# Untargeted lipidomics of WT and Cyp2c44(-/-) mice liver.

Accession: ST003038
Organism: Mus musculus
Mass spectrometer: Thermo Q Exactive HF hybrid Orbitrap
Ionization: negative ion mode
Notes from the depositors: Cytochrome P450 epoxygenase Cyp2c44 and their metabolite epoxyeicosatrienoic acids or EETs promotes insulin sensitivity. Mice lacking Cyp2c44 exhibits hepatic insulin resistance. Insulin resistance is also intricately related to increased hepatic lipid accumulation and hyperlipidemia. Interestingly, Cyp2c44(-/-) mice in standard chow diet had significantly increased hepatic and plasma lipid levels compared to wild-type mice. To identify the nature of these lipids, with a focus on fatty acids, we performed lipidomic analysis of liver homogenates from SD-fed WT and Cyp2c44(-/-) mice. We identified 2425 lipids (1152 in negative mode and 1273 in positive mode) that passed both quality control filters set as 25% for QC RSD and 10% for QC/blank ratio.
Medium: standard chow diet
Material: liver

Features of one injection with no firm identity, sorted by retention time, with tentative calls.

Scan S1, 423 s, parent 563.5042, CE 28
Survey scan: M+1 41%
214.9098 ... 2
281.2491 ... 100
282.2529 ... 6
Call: Tentative composition C36H67O4-.
Peaks: 281.2491: C18H33O2-

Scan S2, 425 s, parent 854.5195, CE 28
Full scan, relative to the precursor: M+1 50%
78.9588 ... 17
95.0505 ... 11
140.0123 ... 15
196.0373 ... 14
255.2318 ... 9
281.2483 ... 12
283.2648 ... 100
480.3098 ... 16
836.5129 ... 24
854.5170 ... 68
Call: A weak lead: PE 40:6;O4, C45H78NO12P, [M-H]-.
Peaks: 78.9588: O3P-; 95.0505: C6H7O-; 140.0123: C2H7NO4P-; 196.0373: C9H8O5-•; 281.2483: C18H33O2-; 283.2648: C18H35O2-; 480.3098: C23H47NO7P-; 836.5129: C45H75NO11P- loss of H2O; 854.5170: C45H77NO12P- precursor

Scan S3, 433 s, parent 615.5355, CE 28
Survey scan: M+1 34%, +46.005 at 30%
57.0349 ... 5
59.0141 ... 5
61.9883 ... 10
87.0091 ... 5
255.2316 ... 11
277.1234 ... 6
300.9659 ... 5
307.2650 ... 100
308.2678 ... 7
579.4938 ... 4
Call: Tentative composition C40H71O4-.
Peaks: 57.0349: C3H5O-; 59.0141: C2H3O2-; 87.0091: C3H3O3-; 307.2650: C20H35O2-

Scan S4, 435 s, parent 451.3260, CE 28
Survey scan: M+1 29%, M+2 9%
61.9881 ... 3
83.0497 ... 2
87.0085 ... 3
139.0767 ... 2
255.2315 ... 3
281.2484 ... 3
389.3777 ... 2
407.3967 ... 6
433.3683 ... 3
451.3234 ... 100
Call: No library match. No formula scored well. Fragments with one fitting formula: 87.0085 C3H3O3-.

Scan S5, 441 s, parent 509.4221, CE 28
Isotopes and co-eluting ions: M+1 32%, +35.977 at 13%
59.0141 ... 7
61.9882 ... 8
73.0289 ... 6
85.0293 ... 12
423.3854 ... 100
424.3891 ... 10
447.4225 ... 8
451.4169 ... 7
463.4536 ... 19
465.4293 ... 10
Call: Tentative composition C31H57O5-.
Peaks: 59.0141: C2H3O2-; 73.0289: C3H5O2-; 85.0293: C4H5O2-; 423.3854: C27H51O3- loss of C4H6O2; 447.4225: C30H55O2- loss of CH2O3; 451.4169: C29H55O3- loss of C2H2O2

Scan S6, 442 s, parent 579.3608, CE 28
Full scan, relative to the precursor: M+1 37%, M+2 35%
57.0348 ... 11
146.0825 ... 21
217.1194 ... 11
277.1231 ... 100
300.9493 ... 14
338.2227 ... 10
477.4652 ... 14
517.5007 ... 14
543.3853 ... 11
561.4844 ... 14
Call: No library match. No formula scored well. Losses from the precursor: HCl to 543.3853. Fragments with one fitting formula: 146.0825 C6H12NO3-, 57.0348 C3H5O-.

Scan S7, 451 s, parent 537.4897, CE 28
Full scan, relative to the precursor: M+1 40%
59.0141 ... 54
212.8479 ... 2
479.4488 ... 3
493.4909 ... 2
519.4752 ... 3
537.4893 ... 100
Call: Likely formula C34H66O4 ([M-H]-, ion C34H65O4-).
Peaks: 59.0141: C2H3O2-; 479.4488: C31H59O3- loss of C3H6O; 537.4893: C34H65O4- precursor
Candidates for C34H66O4 [M-H]-, with the chance of each: 2,2-bis(12-methyltridecyl)hexanedioic acid, CC(C)CCCCCCCCCCCC(CCCCCCCCCCCC(C)C)(CCCC(=O)O)C(=O)O: 6%; 2,2-bis(11-methyldodecyl)octanedioic acid, CC(C)CCCCCCCCCCC(CCCCCCCCCCC(C)C)(CCCCCC(=O)O)C(=O)O: 5%; something else: 89%

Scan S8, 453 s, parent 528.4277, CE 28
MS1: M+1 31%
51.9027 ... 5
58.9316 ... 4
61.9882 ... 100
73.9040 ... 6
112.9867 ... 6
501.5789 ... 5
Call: Tentative composition C30H58NO6-.

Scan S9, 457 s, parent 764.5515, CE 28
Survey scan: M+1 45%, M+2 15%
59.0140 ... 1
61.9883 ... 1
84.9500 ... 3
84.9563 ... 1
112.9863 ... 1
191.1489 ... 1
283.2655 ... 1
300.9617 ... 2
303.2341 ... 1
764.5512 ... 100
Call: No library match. No formula scored well. Fragments with one fitting formula: 59.0140 C2H3O2-.

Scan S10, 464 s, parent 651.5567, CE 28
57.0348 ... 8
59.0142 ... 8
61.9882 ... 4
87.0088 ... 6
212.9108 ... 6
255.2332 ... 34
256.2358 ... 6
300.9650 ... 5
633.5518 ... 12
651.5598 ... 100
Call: Tentative composition C40H75O6-. The spectrum may be mixed.
Peaks: 57.0348: C3H5O-; 59.0142: C2H3O2-; 87.0088: C3H3O3-; 255.2332: C16H31O2-; 651.5598: C40H75O6- precursor

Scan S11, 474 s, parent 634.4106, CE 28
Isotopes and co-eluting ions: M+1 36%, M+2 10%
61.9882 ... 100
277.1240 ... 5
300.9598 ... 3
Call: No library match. Formula candidates: C39H56NO6- (78% of fragment height).

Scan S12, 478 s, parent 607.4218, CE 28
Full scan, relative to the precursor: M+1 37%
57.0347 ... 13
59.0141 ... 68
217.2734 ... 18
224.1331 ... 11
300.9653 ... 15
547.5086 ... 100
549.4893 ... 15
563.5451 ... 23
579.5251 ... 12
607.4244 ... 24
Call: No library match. No formula scored well. Fragments with one fitting formula: 59.0141 C2H3O2-, 57.0347 C3H5O-.

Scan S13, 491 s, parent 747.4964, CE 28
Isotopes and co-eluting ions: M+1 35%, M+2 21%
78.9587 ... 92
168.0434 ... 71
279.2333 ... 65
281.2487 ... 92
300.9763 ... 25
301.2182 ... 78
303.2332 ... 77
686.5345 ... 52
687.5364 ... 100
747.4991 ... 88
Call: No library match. No formula scored well.

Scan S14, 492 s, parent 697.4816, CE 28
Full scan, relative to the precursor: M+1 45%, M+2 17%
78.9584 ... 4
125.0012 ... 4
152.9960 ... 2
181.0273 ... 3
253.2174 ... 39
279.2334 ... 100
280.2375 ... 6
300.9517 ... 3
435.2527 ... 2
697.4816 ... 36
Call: Likely formula C39H71O8P ([M-H]-, ion C39H70O8P-).
Peaks: 125.0012: C2H6O4P-; 253.2174: C16H29O2-; 279.2334: C18H31O2-; 697.4816: C39H70O8P- precursor

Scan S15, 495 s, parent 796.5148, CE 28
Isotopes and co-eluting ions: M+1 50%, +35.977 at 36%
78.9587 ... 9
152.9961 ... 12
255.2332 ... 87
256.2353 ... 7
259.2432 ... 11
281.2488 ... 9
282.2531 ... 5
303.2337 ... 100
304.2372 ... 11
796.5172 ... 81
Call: Likely the lipid PS 37:4 (C43H76NO10P, [M-H]-).
Peaks: 78.9587: O3P-; 152.9961: C3H6O5P-; 255.2332: C16H31O2-; 259.2432: C19H31-; 281.2488: C18H33O2-; 303.2337: C20H31O2-; 796.5172: C43H75NO10P- precursor
